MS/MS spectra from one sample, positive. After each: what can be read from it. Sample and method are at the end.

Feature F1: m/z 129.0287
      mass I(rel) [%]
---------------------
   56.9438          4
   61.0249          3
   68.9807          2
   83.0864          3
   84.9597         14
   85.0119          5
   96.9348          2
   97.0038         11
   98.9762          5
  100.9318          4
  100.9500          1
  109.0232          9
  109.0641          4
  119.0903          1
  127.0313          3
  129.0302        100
Likely inorganic or metal-containing ion. A better scan would help confirm this. Eluted at 555 s.

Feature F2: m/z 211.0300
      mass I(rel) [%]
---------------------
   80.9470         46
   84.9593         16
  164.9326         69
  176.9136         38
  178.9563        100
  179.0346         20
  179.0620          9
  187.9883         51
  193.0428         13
Likely inorganic or metal-containing ion. Eluted at 556 s.

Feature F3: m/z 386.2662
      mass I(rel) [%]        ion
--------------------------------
   58.9575          5
  100.1141         26
  104.9726          3
  111.0429         12 C4H5N3O+•
  136.0783          9
  201.8870          6
  209.1642          3
  210.1496        100 C12H20NO2+
  227.1701         13
  242.1768         16 C16H22N2+•
  242.9511          4
  244.1981          3
  254.8901          6
  259.1987         10
  261.0403          6
  264.0476          8
  283.1013          7
  297.8557         10
  299.1733          3
  299.8658          4
  304.7170          5
  309.0205          3
  315.9724          8
  323.0330          5
  325.1647          6
  330.8368          5
  336.2268          6 C18H30N3O3+ (loss of CH6O2)
  337.2101         21
  340.9905          5
  345.3187          7
  354.2452          4
  359.2180          4
  368.2544         17 C19H34N3O4+ (loss of H2O)
  369.2358         14
  380.1219          5
  386.2680          8 C19H36N3O5+ precursor
Ion formula probably C19H36N3O5+. Eluted at 561 s.

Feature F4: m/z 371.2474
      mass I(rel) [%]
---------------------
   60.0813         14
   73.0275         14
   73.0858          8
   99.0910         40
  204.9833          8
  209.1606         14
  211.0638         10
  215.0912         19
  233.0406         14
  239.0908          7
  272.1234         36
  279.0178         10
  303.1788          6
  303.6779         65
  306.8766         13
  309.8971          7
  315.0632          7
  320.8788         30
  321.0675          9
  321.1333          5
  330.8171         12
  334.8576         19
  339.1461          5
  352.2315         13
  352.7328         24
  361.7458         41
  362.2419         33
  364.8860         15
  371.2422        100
No confident formula. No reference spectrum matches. Eluted at 563 s.

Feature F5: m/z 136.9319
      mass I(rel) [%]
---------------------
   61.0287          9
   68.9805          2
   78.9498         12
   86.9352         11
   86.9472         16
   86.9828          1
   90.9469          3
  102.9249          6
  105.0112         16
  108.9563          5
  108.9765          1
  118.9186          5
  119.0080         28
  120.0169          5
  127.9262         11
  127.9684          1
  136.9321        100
Likely inorganic or metal-containing ion. Eluted at 564 s.

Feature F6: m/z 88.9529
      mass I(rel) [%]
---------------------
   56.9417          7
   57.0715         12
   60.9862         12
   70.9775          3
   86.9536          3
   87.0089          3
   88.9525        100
Likely inorganic or metal-containing ion. Eluted at 566 s.

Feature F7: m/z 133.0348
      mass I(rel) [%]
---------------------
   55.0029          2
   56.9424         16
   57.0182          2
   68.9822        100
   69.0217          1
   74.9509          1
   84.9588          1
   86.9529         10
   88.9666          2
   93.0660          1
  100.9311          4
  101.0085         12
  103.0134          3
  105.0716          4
Reads as magnesium adduct ion (MgC3H9O4+). Eluted at 566 s.

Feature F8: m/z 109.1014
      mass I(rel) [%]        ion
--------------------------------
   55.0529         51
   59.0088          6
   62.9826          4
   62.9920          2
   65.0383          1
   67.0543        100 C5H7+ (loss of C3H6)
   67.0837          1
   68.9814         12
   69.0674          9
   76.9276         18
   76.9997         22
   79.0552         19 C6H7+ (loss of C2H6)
   80.0584         12
   81.0697         94 C6H9+ (loss of C2H4)
   81.1151          2
  107.0837          9
  109.1022         94 C8H13+ precursor
Composition C8H13+; not identified further. A better scan would help confirm this. Eluted at 567 s.

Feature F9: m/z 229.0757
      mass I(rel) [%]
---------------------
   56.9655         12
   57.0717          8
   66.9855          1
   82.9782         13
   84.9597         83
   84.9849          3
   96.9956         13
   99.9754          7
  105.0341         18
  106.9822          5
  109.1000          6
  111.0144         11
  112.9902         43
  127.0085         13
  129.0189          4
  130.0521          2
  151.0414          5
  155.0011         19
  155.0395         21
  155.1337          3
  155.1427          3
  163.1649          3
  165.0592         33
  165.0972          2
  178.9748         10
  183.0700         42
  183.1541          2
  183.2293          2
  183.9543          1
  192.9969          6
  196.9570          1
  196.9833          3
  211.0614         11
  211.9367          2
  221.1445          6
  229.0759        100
Reads as calcium adduct ion (CaC9H17O4+). Eluted at 567 s.

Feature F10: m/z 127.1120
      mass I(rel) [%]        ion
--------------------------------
   55.0524          8
   57.0700         32 C4H9+ (loss of C4H6O)
   60.9865          2
   62.9823          8
   67.0551        100 C5H7+ (loss of C3H8O)
   67.0974          1
   69.0698         47 C5H9+ (loss of C3H6O)
   71.0509          2
   74.9311          3
   75.0024         17
   76.9268          6
   76.9975         40
   79.0143         11
   79.0563          6
   81.0704         23 C6H9+ (loss of C2H6O)
   82.9604          2
   92.9926         23
   95.0112         25
  102.9508          8
  107.0088          2
  107.0840          2
  109.0239          3
  109.1020         83 C8H13+ (loss of H2O)
  110.1031          3
  118.9219          4
Likely formula C8H14O ([M+H]+, ion C8H15O+). Likely class: Organooxygen compounds. Eluted at 567 s.
Candidates for C8H14O [M+H]+, with the chance of each: 19% sulcatone, CC(=O)CCC=C(C)C; 7% 5-Octen-2-one, CCC=CCCC(C)=O; 4% 3,3-dimethylcyclohexan-1-one, CC1(C)CCCC(=O)C1; 3% 5-Methyl-5-hepten-2-one, CC=C(C)CCC(C)=O; 67% other

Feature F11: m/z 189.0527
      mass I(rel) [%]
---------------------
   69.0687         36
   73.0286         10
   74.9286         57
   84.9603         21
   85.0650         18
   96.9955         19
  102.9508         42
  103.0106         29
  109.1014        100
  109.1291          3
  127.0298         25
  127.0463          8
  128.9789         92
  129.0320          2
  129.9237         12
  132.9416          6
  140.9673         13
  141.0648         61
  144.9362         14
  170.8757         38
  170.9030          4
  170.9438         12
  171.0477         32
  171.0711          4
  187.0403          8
No confident formula. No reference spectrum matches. Eluted at 569 s.

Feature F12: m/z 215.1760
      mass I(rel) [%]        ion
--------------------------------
   69.0691         21    C5H9+
   71.0851          8   C5H11+
   83.0486          1
   84.9602         30
   85.0009          1
   85.0652         12   C5H9O+
   88.1112          8  C5H14N+
  100.0775         16
  109.1007         12   C8H13+
  110.0578         10
  111.0441         17  C6H7O2+
  116.9998          7
  128.0703         19 C6H10NO2+ (loss of C5H13N)
  136.9329         16
  140.9163         21
  141.0142          7
  145.0121          3
  153.0959          7
  160.9378          4
  170.1136          5
  170.1547         94 C10H20NO+ (loss of CH3NO)
  180.1369         18
  182.9659          4
  197.0810          4
  198.1493        100 C11H20NO2+ (loss of NH3)
  198.2059          1
Ion formula probably C11H23N2O2+. The call may need more than this one scan. Eluted at 571 s.
Candidates for C11H22N2O2 [M+H]+, with the chance of each: 24% N'-pentylhexanediamide, CCCCCNC(=O)CCCCC(N)=O; 4% CCC(C)CNC(=O)CCCCC(N)=O (in silico); 72% other

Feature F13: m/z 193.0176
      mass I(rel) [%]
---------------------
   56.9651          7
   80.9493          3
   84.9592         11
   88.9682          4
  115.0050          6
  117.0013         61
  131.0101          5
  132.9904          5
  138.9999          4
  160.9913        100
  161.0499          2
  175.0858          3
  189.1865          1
Losses from the precursor: CH4O to 160.9913. Tentative formulas, best first: C6H9O5S+ 0.34. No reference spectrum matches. Eluted at 575 s.

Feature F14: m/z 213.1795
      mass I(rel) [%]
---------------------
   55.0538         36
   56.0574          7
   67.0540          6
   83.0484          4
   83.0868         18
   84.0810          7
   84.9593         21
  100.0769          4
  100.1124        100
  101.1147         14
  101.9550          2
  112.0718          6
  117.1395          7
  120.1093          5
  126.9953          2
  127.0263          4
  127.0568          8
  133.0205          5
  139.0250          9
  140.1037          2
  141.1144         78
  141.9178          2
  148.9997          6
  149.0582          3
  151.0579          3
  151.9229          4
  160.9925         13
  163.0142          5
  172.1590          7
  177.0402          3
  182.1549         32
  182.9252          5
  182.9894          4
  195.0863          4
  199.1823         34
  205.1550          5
No confident formula. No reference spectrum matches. Eluted at 575 s.

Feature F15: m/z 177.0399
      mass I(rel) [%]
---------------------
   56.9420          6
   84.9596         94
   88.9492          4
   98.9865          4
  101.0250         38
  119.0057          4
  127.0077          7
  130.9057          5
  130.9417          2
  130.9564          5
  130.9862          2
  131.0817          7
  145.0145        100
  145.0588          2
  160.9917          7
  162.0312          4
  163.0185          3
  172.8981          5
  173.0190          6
Ion formula probably C6H9O6+. The call may need more than this one scan. Some main peaks are unassigned, so the spectrum may be mixed. Eluted at 575 s.

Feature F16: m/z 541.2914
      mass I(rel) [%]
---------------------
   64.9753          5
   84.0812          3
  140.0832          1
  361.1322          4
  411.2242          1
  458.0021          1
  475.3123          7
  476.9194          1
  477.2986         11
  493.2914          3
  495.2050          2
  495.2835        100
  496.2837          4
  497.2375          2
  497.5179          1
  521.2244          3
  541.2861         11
Losses from the precursor: CH2O2 to 495.2835. Tentative formulas, best first: C30H41N2O7+ 0.41. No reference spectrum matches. Eluted at 577 s.

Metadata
Organism: Mus musculus
Acquired on: 6545 Q-TOF LC/MS
Preparation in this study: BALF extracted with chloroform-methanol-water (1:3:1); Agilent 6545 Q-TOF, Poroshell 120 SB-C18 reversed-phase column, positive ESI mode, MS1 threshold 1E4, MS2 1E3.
Health: ARDS
Treatment: ARDS, sham treatment
Extract: chloroform-methanol-water (1:3:1)
Material: bronchoalveolar lavage fluid
Latitude and longitude as deposited: 40.00 N, 83.02 W
Dataset: Untargeted metabolomics of mice BALF (treatment of ARDS with EVs) (POS mode 1E4 1E3)
